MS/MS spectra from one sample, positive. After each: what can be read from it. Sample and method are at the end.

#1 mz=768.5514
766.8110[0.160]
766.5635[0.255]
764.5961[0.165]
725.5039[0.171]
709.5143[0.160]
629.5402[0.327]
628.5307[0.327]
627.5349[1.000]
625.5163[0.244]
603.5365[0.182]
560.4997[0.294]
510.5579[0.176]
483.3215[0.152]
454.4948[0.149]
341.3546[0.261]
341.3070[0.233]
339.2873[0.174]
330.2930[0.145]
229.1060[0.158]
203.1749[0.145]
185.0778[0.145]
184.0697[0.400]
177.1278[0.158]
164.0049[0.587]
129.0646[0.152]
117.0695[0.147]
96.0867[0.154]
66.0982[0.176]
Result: Tentative composition C43H79NO8P+. RT = 785 s

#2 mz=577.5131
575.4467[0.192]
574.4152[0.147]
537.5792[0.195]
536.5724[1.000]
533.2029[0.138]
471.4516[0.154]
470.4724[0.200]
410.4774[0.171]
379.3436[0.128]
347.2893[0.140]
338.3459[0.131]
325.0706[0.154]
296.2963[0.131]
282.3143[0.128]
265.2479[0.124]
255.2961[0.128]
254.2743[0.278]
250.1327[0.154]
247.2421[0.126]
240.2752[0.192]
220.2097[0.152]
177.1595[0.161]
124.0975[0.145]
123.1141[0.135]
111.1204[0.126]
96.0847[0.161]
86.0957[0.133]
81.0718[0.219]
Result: Fragments with one fitting formula: 86.0957 C5H12N+. RT = 727 s

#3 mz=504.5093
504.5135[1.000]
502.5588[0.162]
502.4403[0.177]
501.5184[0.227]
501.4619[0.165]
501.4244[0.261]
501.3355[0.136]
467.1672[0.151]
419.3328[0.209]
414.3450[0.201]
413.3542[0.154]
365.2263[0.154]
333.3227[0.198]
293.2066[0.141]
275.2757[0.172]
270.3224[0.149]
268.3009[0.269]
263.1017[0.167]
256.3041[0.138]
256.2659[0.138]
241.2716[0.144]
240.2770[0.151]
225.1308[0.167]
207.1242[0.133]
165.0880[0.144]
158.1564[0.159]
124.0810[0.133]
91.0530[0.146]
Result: Tentative composition C32H67NNaO+. This ion alone may not settle the call. Much of the strong signal is not assigned to this ion. RT = 689 s

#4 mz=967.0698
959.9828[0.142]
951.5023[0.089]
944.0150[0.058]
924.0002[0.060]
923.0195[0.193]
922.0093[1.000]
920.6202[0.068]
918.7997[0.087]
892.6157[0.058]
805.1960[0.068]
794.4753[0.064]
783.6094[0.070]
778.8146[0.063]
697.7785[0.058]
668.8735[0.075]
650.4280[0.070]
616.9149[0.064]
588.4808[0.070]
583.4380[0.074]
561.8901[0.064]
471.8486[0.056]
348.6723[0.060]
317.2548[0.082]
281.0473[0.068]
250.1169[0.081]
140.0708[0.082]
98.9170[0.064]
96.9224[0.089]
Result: Neutral losses: C2H7N to 922.0093. Fragments with one fitting formula: 140.0708 C7H10NO2+. RT = 63 s

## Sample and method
Organism listed for the study: Pseudomonas aeruginosa group
Mass spectrometer: maXis
Material: sputum culture in artificial CF medium
Setting: pH 7
Project: WinCF pH Experiments
Accession: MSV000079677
